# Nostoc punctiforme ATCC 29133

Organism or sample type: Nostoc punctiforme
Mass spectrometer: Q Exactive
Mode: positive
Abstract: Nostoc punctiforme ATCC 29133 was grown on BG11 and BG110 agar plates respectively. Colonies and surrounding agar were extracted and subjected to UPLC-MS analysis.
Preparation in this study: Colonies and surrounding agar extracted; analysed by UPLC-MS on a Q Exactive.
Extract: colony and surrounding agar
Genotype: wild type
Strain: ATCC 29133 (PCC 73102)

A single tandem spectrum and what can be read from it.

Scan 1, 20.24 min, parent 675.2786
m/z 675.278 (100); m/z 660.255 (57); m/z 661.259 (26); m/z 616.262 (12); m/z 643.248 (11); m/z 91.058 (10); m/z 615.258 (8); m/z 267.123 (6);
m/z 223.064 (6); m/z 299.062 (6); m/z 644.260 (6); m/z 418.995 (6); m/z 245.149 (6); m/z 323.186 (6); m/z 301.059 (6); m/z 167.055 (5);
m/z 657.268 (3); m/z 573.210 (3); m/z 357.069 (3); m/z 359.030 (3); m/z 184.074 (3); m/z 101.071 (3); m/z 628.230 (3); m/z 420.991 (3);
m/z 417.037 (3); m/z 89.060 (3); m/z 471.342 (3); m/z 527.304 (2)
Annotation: Mass differences fit C2H4O2 to 615.258. By mass alone: 101.071 C4H9N2O+.
